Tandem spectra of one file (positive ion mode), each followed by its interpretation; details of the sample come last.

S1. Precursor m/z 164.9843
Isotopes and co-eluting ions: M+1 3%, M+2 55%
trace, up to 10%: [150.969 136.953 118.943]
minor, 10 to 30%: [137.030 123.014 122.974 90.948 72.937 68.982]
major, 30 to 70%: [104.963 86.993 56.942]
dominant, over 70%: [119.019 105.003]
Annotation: Reads as inorganic or metal-containing ion. Elutes at 9.9 min. Energy setting: 60.

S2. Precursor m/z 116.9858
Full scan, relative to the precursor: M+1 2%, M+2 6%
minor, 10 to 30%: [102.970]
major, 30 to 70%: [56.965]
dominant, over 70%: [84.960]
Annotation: Reads as inorganic or metal-containing ion. Elutes at 9.9 min. Energy setting: 60.

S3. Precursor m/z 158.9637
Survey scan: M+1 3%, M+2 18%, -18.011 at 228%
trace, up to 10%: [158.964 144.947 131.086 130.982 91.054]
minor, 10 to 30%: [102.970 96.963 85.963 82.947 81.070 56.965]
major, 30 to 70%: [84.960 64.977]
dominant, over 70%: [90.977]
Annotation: Not annotated. Elutes at 9.9 min. Energy setting: 60.

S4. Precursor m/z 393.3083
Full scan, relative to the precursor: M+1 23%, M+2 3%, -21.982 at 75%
trace, up to 10%: [149.024 109.101 95.086 [C7H11+] 85.101 81.070 69.070 58.065]
minor, 10 to 30%: [71.086 [C5H11+] 57.070 [C4H9+]]
major, 30 to 70%: [393.309 [C21H42N2NaO3+ precursor] 268.264 [C17H34NO+]]
dominant, over 70%: [335.304 [C19H40N2NaO+] 290.246 [C17H33NNaO+] 126.053 [C4H9NNaO2+]]
Annotation: Likely Myristamidopropyl betaine, CCCCCCCCCCCCCC(=O)NCCC[N+](C)(C)CC(=O)[O-] or a close isomer (C21H42N2O3, [M+Na]+). Elutes at 9.9 min. Energy setting: 60.
Ranked candidates for C21H42N2O3 [M+Na]+: 0.73 Myristamidopropyl betaine, CCCCCCCCCCCCCC(=O)NCCC[N+](C)(C)CC(=O)[O-] | 0.27 something else

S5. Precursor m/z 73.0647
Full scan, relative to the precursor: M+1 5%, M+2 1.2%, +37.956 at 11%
trace, up to 10%: [58.041 53.039]
major, 30 to 70%: [55.054 [C4H7+]]
dominant, over 70%: [73.065 [C4H9O+ precursor]]
Annotation: Likely formula C4H8O ([M+H]+, ion C4H9O+). Elutes at 9.9 min. Energy setting: 60.
Ranked candidates for C4H8O [M+H]+: 0.33 Butanone, CCC(C)=O | 0.11 2-methylpropanal, CC(C)C=O | 0.56 something else

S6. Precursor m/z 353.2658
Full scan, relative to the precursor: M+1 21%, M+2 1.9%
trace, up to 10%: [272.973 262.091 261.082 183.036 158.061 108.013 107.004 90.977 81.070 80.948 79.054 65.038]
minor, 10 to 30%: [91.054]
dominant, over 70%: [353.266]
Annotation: Unknown. Elutes at 9.9 min. Energy setting: 60.

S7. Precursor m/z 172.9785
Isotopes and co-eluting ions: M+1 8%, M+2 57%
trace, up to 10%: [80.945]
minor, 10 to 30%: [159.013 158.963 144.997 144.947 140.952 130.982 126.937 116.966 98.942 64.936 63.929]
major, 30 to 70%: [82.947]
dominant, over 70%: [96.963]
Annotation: Reads as inorganic or metal-containing ion. Elutes at 10.0 min. Energy setting: 60.

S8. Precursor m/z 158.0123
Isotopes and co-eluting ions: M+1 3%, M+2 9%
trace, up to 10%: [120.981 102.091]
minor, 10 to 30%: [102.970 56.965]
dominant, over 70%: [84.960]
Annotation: Probably not a sample metabolite as such: calcium adduct ion, CaC4H8NO3+. Elutes at 10.0 min. Energy setting: 60.

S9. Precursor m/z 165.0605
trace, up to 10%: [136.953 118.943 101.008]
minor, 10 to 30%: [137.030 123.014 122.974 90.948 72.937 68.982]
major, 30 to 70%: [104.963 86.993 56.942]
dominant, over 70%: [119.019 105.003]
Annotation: Probably not a sample metabolite as such: magnesium adduct ion, MgC4H13O5+. The spectrum may be mixed. Elutes at 10.0 min. Energy setting: 60.

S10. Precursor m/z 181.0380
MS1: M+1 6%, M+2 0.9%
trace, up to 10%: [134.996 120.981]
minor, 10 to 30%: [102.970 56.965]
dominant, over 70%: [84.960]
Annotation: Reads as inorganic or metal-containing ion. Elutes at 10.0 min. Energy setting: 60.

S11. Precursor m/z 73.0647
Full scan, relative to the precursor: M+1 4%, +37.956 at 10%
trace, up to 10%: [58.041 53.039]
major, 30 to 70%: [55.054 [C4H7+]]
dominant, over 70%: [73.065 [C4H9O+ precursor]]
Annotation: Likely formula C4H8O ([M+H]+, ion C4H9O+). Likely class: Organooxygen compounds. Elutes at 10.1 min. Energy setting: 60.
Ranked candidates for C4H8O [M+H]+: 0.33 Butanone, CCC(C)=O | 0.11 2-methylpropanal, CC(C)C=O | 0.56 something else

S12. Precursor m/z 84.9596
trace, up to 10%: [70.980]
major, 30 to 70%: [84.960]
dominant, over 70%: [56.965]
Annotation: Reads as inorganic or metal-containing ion. Elutes at 10.1 min. Energy setting: 60.

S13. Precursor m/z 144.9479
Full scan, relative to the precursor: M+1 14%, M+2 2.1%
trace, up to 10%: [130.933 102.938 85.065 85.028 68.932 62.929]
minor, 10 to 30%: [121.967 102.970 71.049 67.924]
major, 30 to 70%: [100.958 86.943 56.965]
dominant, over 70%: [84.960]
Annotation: Reads as inorganic or metal-containing ion. Elutes at 10.1 min. Energy setting: 60.

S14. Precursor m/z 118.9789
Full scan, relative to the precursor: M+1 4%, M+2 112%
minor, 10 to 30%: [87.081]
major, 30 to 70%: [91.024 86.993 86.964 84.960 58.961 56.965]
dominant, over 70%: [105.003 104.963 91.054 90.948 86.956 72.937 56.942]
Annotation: Reads as inorganic or metal-containing ion. Elutes at 10.1 min. Energy setting: 60.

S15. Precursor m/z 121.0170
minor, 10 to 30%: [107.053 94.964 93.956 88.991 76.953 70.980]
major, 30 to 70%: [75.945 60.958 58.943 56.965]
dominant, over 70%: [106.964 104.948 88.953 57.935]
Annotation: Reads as inorganic or metal-containing ion. The spectrum may be mixed. Elutes at 10.1 min. Energy setting: 60.

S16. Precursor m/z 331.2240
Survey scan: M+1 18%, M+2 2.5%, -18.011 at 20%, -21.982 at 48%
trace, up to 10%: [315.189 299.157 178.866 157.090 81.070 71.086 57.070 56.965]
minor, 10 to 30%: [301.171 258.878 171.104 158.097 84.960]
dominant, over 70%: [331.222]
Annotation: No confident match or formula. Elutes at 10.2 min. Energy setting: 60.

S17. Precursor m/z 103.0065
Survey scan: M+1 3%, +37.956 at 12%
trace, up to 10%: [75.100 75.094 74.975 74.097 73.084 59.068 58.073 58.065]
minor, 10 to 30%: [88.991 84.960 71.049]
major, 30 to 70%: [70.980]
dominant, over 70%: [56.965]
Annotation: Probably not a sample metabolite as such: calcium adduct ion, CaC2H7O2+. Elutes at 10.2 min. Energy setting: 60.

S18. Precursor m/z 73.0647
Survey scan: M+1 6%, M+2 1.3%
trace, up to 10%: [58.041 53.039]
major, 30 to 70%: [55.054 [C4H7+]]
dominant, over 70%: [73.065 [C4H9O+ precursor]]
Annotation: Likely formula C4H8O ([M+H]+, ion C4H9O+). Elutes at 10.2 min. Energy setting: 60.
Ranked candidates for C4H8O [M+H]+: 0.33 Butanone, CCC(C)=O | 0.11 2-methylpropanal, CC(C)C=O | 0.56 something else

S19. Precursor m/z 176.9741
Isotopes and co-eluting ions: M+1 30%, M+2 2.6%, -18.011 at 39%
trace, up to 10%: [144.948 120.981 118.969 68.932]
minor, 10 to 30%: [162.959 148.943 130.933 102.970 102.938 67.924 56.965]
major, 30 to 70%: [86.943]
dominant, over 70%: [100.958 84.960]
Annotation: Reads as inorganic or metal-containing ion. Elutes at 10.2 min. Energy setting: 60.

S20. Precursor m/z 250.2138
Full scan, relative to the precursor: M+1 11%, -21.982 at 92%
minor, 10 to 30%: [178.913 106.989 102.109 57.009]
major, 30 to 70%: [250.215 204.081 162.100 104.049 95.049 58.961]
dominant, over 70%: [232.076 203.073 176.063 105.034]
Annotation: Ion formula C14H29NNaO+; adduct and structure open. Another ion of the same compound would help confirm this. Some main peaks are unassigned, so the spectrum may be mixed. Elutes at 10.2 min. Energy setting: 60.

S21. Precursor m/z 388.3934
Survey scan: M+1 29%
trace, up to 10%: [65.039 [C5H5+]]
minor, 10 to 30%: [296.332 [C20H42N+] 58.065 [C3H8N+]]
major, 30 to 70%: [388.394 [C27H50N+ precursor]]
dominant, over 70%: [91.054 [C7H7+]]
Annotation: Likely N-Benzyldimethylstearyl ammonium, CCCCCCCCCCCCCCCCCC[N+](C)(C)Cc1ccccc1 or a close isomer (C27H50N, [M]+). Elutes at 10.3 min. Energy setting: 60.
Ranked candidates for C27H50N [M]+: 0.87 N-Benzyldimethylstearyl ammonium, CCCCCCCCCCCCCCCCCC[N+](C)(C)Cc1ccccc1 | 0.13 something else

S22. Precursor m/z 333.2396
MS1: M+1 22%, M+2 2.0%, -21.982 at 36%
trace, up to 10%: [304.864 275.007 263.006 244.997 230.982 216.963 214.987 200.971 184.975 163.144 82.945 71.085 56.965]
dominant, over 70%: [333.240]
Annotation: Ion formula C19H34NaO3+; adduct and structure open. Another ion of the same compound would help confirm this. Elutes at 10.3 min. Energy setting: 60.

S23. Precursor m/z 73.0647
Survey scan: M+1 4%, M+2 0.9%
trace, up to 10%: [58.041 57.034 53.039]
major, 30 to 70%: [55.054 [C4H7+]]
dominant, over 70%: [73.065 [C4H9O+ precursor]]
Annotation: Likely formula C4H8O ([M+H]+, ion C4H9O+). Elutes at 10.4 min. Energy setting: 60.
Ranked candidates for C4H8O [M+H]+: 0.33 Butanone, CCC(C)=O | 0.11 2-methylpropanal, CC(C)C=O | 0.56 something else

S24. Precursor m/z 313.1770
minor, 10 to 30%: [109.101 [C8H13+] 97.101 [C7H13+] 83.085 [C6H11+] 79.054 [C6H7+] 65.039 [C5H5+] 55.054 [C4H7+]]
major, 30 to 70%: [95.086 [C7H11+] 91.054 [C7H7+] 81.070 [C6H9+] 71.085 [C5H11+] 69.070 [C5H9+] 67.054 [C5H7+] 57.070 [C4H9+]]
dominant, over 70%: [90.977]
Annotation: Best ion formula, uncertain: C20H25O3+. The spectrum may be mixed. Elutes at 10.4 min. Energy setting: 60.

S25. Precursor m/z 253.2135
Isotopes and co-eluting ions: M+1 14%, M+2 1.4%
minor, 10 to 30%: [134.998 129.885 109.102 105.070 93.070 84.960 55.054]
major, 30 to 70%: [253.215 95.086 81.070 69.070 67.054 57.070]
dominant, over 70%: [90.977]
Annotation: Unassigned. Elutes at 10.4 min. Energy setting: 60.

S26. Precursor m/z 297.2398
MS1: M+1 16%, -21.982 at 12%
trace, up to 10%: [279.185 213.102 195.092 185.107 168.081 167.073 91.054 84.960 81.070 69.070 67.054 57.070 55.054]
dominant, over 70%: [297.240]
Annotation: No annotation. Elutes at 10.4 min. Energy setting: 60.

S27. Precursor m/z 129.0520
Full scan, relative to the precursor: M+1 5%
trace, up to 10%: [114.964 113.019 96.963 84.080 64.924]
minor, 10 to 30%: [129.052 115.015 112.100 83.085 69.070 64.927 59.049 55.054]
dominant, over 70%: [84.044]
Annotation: Ion formula C4H10NaO3+; adduct and structure open. A better scan would help confirm this. Some main peaks are unassigned, so the spectrum may be mixed. Elutes at 10.4 min. Energy setting: 60.

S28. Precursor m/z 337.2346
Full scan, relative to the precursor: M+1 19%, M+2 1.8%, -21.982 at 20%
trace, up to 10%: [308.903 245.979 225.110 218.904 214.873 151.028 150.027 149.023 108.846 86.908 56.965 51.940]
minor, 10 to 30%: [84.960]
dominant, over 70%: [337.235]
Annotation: Ion formula C18H34NaO4+; adduct and structure open. Another ion of the same compound would help confirm this. Elutes at 10.4 min. Energy setting: 60.

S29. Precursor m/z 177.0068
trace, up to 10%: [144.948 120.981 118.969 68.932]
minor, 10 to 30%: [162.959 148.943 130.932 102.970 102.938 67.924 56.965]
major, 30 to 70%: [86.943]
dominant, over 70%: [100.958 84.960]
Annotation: Reads as inorganic or metal-containing ion. The spectrum may be mixed. Elutes at 10.5 min. Energy setting: 60.

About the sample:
Acquired on: Thermo Q Exactive Orbitrap
Preparation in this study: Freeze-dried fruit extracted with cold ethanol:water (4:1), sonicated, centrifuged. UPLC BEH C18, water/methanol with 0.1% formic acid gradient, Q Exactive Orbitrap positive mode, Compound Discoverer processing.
Material: cytokinin standard mix
Method: positive mode, data-dependent top5 MS2
Run type: standard
This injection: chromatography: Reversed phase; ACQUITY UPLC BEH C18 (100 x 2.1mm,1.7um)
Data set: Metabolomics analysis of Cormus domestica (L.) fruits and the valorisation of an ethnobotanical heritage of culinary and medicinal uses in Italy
